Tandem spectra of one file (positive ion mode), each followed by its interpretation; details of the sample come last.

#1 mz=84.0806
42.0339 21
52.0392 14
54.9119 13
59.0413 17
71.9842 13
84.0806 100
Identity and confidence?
The ion is C5H10N+. May be an in-source fragment. tR 733 s. Collision energy 50.

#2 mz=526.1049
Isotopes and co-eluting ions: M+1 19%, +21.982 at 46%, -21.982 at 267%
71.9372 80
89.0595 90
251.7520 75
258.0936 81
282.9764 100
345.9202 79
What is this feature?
Reads as inorganic or metal-containing ion. Confidence 0.65. tR 726 s. Collision energy 50.

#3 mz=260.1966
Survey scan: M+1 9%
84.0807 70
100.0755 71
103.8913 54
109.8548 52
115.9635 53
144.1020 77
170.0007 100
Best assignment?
The ion is C12H26N3O3+. May be an in-source fragment. Much of the strong signal is not assigned to this ion. tR 730 s. Collision energy 50.

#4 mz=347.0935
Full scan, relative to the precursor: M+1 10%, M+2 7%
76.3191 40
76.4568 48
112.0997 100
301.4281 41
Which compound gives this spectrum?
The ion is C10H23N2O7S2+. This scan alone may not settle the call. Much of the strong signal is not assigned to this ion. tR 675 s. Collision energy 50.

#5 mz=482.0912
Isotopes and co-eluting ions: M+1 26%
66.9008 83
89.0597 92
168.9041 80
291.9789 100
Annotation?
Reads as inorganic or metal-containing ion. Confidence 0.65. tR 721 s. Collision energy 50.

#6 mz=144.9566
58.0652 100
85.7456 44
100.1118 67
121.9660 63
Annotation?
Reads as inorganic or metal-containing ion. This scan alone may not settle the call. Confidence 0.78. The spectrum may be mixed. tR 732 s. Collision energy 50.

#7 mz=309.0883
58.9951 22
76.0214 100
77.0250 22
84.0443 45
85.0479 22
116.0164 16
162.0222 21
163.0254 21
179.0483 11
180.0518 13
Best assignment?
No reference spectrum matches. Formula: undetermined. Low-mass fragments fit 84.0443 C4H6NO+. The spectrum may be mixed. tR 681 s. Collision energy 50.

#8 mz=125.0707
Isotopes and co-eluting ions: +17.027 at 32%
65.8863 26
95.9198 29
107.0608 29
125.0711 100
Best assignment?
Best ion formula, uncertain: C6H9N2O+. tR 721 s. Collision energy 50.

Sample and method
Mass spectrometer: Thermo Orbitrap Exploris 240
This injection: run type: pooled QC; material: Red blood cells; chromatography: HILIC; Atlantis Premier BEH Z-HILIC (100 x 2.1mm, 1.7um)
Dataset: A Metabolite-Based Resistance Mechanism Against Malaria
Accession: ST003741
